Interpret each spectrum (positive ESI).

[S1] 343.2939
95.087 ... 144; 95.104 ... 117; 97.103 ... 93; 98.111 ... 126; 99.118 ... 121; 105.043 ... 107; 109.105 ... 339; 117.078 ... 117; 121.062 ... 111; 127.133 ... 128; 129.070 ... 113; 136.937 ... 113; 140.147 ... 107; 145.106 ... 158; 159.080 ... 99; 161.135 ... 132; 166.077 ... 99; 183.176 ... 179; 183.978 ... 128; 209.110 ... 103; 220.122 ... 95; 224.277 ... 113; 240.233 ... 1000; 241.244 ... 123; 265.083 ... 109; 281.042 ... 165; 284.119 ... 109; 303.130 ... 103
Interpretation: Tentative composition C19H39N2O3+. Much of the strong signal is not assigned to this ion. RT 5.5 min.

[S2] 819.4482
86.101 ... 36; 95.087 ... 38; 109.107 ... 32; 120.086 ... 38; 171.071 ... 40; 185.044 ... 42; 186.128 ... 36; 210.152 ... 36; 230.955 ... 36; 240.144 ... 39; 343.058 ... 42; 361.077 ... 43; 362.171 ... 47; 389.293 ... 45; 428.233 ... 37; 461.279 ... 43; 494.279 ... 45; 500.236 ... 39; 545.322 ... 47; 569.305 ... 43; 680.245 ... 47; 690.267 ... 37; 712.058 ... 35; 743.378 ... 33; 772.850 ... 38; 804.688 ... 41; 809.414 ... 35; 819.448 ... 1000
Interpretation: Tentative composition C42H68NaO14+. A better scan would help confirm this. RT 5.6 min.

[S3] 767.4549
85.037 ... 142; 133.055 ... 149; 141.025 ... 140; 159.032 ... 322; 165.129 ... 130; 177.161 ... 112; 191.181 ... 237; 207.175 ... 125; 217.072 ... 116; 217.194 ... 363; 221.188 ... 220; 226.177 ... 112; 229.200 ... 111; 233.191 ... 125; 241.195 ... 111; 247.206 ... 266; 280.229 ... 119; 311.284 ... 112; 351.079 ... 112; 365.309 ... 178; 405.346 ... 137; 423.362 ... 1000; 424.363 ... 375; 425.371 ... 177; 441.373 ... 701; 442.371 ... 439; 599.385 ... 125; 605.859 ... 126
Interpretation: The ion is C41H67O13+. A better scan would help confirm this. RT 5.7 min.

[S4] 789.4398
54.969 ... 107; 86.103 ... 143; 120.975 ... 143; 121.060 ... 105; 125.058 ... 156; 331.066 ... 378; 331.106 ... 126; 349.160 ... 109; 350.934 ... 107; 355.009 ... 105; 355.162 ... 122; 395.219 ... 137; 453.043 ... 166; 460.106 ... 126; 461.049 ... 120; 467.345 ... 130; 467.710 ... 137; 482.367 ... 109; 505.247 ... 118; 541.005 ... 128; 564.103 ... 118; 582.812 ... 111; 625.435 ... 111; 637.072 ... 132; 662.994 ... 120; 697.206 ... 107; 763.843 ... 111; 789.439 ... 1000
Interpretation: Tentative composition C41H66NaO13+. A better scan would help confirm this. RT 5.7 min.

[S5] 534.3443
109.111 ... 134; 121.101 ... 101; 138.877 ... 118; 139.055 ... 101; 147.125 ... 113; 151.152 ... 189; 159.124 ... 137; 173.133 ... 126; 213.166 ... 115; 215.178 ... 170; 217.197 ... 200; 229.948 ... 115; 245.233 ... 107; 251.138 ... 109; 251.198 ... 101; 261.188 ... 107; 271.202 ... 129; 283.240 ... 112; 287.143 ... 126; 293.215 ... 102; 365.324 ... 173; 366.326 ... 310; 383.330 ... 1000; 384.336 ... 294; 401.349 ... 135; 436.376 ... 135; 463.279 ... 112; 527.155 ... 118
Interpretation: Tentative composition C27H52NO7S+. Another ion of the same compound would help confirm this. RT 5.8 min.

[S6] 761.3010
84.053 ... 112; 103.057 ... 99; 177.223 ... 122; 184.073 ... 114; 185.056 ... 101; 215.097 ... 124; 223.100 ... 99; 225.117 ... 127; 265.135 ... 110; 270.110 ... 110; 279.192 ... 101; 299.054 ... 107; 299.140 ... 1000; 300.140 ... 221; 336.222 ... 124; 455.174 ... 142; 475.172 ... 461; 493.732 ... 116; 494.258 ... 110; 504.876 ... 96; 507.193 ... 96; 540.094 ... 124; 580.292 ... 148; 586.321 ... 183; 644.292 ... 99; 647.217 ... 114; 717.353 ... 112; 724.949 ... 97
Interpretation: [M+H]+ of C39H44N4O12; a weak lead is Bilirubin glucuronide, C=CC1=C(C)C(=Cc2[nH]c(Cc3[nH]c(C=C4NC(=O)C(C)=C4C=C)c(C)c3CCC(=O)O)c(CCC(=O)OC3OC(C(=O)O)C(O)C(O)C3O)c2C)NC1=O or something close to it. Likely class: Tetrapyrroles and derivatives. A better scan would help confirm this. (p = 0.52). RT 5.9 min.
Chance of each structure for C39H44N4O12 [M+H]+: Bilirubin glucuronide, C=CC1=C(C)C(=Cc2[nH]c(Cc3[nH]c(C=C4NC(=O)C(C)=C4C=C)c(C)c3CCC(=O)O)c(CCC(=O)OC3OC(C(=O)O)C(O)C(O)C3O)c2C)NC1=O (0.19); mono(glucosyluronic acid)bilirubin, C=CC1=C(C)C(=Cc2[nH]c(Cc3[nH]c(C=C4NC(=O)C(C)=C4C=C)c(C)c3CCC(=O)OC3OC(C(=O)O)C(O)C(O)C3O)c(CCC(=O)O)c2C)NC1=O (0.17); other (0.64)
Fragment ions: 647.217: C36H31N4O8+; 580.292: C33H42NO8+; 475.172: C23H27N2O9+; 299.140: C17H19N2O3+; 279.192: C12H27N2O5+; 265.135: C17H17N2O+; 185.056: C7H9N2O4+; 184.073: C7H10N3O3+

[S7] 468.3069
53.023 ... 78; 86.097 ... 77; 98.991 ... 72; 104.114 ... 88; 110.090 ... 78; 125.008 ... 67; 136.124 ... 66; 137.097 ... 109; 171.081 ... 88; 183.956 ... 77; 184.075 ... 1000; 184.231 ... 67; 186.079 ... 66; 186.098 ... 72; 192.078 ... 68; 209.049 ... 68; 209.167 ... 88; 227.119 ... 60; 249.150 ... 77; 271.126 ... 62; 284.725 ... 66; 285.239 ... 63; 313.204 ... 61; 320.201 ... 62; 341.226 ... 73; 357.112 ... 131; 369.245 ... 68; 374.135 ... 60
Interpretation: Tentative composition C22H47NO7P+. Likely class: Glycerophospholipids. (p = 0.86). RT 6.1 min.
Fragment ions: 192.078: C7H15NO3P+; 184.075: C12H10NO+; 171.081: C12H11O+; 86.097: C5H12N+

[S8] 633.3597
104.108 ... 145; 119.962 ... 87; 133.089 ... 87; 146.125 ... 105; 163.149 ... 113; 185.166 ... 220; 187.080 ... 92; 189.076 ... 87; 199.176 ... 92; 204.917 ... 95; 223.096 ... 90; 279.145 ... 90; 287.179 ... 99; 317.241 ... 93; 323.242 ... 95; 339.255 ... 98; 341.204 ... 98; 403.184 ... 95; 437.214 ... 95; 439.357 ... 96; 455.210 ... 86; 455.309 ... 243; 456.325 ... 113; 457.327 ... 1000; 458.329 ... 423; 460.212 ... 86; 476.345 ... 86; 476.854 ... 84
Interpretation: The ion is C33H54NaO10+. A better scan would help confirm this. RT 6.4 min.

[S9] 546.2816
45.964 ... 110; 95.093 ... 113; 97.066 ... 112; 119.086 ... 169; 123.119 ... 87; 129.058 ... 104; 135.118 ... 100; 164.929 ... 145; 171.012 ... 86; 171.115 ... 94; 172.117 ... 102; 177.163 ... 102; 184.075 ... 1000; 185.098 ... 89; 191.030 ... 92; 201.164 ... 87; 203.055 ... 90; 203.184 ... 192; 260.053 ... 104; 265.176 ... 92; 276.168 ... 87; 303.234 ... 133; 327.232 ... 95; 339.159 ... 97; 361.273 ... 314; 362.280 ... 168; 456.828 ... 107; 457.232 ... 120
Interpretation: Tentative composition C26H45NO9P+. A better scan would help confirm this. (p = 0.78). RT 6.4 min.
Fragment ions: 457.232: C23H38O7P+; 362.280: C19H41NO3P+; 361.273: C23H37O3+; 327.232: C22H31O2+; 260.053: C6H15NO8P+; 203.055: C8H11O6+; 201.164: C15H21+; 184.075: C12H10NO+; 177.163: C13H21+; 129.058: C9H7N+•; 119.086: C9H11+

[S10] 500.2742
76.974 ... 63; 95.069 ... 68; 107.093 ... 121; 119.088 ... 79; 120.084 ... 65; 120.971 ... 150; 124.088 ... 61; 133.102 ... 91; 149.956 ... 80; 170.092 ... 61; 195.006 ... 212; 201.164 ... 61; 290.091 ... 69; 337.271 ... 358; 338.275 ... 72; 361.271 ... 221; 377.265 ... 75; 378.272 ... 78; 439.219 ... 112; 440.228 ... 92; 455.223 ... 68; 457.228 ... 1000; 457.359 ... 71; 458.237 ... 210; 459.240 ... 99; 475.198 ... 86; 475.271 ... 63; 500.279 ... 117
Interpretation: The ion is C23H44NNaO7P+. RT 6.6 min.

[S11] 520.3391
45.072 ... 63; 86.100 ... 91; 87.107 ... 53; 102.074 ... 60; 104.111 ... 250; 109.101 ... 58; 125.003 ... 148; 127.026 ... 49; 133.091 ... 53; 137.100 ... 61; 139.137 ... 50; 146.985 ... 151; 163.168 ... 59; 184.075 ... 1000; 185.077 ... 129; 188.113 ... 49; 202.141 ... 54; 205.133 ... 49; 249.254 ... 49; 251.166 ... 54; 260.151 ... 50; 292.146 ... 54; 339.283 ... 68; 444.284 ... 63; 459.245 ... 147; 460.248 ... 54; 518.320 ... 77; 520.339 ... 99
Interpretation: Tentatively the lipid LPC 18:2 (C26H50NO7P, [M+H]+). (p = 0.58). RT 6.7 min.
Fragment ions: 520.339: C26H51NO7P+ (precursor); 184.075: C12H10NO+; 109.101: C8H13+

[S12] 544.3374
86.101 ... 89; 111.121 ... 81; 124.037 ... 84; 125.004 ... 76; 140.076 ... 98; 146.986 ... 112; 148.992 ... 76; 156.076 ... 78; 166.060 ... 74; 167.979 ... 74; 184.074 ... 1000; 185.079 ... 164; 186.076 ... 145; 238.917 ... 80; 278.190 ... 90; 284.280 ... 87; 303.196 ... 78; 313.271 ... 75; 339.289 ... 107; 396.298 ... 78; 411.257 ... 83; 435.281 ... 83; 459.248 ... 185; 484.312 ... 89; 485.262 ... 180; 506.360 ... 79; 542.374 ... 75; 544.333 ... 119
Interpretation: Tentative composition C26H52NNaO7P+. Likely class: Glycerophospholipids. (p = 0.61). RT 6.9 min.
Fragment ions: 544.333: C26H52NNaO7P+ (precursor); 485.262: C23H43NaO7P+; 459.248: C21H41NaO7P+; 278.190: C20H24N+; 124.037: C4H7NNaO2+

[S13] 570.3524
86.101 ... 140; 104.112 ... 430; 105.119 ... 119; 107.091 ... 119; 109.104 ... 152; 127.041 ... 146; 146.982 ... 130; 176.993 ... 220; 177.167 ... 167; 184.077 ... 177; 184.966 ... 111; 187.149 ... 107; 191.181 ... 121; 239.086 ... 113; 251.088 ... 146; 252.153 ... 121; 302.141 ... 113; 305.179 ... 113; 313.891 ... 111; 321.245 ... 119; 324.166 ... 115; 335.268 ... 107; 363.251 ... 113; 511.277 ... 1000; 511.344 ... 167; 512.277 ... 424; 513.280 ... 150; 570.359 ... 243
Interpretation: Probably LPC 20:2 or its isomer PC O-20:2, C28H54NO7P, as [M+Na]+. RT 7.2 min.

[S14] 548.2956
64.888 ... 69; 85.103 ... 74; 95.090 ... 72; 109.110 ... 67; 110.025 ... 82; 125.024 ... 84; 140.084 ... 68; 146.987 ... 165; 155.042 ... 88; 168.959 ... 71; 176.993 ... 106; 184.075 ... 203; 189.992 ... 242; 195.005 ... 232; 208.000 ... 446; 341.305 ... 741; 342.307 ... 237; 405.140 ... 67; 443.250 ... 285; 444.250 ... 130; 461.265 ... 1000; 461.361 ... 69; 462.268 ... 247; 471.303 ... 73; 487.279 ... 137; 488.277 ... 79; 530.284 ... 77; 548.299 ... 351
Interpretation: Tentatively the lipid LPS 18:0 (C24H48NO9P, [M+Na]+). (p = 0.56). RT 7.3 min.
Fragment ions: 548.299: C24H48NNaO9P+ (precursor); 530.284: C24H46NNaO8P+; 487.279: C23H45NaO7P+; 341.305: C21H41O3+; 184.075: C12H10NO+; 176.993: C3H7NaO5P+; 125.024: C6H5O3+

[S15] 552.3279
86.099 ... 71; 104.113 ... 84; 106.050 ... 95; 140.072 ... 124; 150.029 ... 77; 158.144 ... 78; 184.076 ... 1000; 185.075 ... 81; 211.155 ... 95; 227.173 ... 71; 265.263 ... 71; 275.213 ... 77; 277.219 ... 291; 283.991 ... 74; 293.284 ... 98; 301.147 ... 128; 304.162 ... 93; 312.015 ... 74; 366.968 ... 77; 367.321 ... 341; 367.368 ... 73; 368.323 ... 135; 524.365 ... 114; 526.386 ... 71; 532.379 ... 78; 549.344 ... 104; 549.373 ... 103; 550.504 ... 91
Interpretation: Tentative composition C26H51NO9P+. (p = 0.59). RT 7.5 min.
Fragment ions: 367.321: C23H43O3+; 293.284: C20H37O+; 184.076: C12H10NO+; 106.050: C3H8NO3+

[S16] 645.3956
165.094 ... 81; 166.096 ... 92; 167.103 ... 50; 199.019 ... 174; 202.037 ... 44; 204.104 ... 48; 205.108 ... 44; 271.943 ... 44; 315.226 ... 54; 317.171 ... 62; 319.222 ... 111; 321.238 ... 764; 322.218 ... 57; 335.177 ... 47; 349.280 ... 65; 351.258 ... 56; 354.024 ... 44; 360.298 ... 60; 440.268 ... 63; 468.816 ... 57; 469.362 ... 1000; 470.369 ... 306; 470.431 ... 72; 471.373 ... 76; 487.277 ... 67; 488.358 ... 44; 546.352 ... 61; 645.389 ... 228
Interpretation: Tentative composition C35H58NaO9+. A better scan would help confirm this. (p = 0.81). RT 7.8 min.
Fragment ions: 469.362: C29H50NaO3+; 321.238: C18H34NaO3+; 317.171: C17H26NaO4+; 205.108: C9H17O5+

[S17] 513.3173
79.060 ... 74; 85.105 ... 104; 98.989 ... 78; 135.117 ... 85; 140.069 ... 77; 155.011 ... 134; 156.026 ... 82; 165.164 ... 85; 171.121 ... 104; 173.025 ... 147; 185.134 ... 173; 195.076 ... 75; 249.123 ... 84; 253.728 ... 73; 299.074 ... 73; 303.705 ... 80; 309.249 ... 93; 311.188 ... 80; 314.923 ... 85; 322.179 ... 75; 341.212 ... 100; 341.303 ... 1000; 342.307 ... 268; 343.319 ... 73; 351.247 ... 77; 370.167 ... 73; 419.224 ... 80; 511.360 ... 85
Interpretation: The ion is C24H50O9P+. RT 7.8 min.

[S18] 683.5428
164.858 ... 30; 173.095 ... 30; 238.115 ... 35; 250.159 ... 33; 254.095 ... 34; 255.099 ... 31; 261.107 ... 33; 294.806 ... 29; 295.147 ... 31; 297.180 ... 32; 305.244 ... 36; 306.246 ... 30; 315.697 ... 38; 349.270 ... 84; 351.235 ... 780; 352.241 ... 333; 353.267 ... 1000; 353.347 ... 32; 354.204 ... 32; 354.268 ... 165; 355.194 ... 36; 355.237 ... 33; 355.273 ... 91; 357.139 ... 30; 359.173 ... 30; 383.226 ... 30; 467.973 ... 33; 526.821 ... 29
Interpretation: Tentative composition C38H76NaO8+. A better scan would help confirm this. RT 8.5 min.

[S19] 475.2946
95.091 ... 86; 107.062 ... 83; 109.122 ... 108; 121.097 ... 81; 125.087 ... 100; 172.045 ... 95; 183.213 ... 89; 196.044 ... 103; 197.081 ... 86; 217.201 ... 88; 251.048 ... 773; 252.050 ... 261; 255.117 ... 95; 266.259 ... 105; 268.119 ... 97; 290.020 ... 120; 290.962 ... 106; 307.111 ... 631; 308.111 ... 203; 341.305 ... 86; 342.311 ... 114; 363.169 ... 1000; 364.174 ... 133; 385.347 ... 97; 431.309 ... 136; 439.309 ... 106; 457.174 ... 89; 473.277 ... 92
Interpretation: Tentative composition C28H44O4P+. A better scan would help confirm this. RT 8.6 min.

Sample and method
Species: Mus musculus
Instrument: maXis
Health: healthy
Method: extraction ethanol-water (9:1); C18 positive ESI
Extract: ethanol-water (9:1)
Sex: female
Genotype: germ free
Project: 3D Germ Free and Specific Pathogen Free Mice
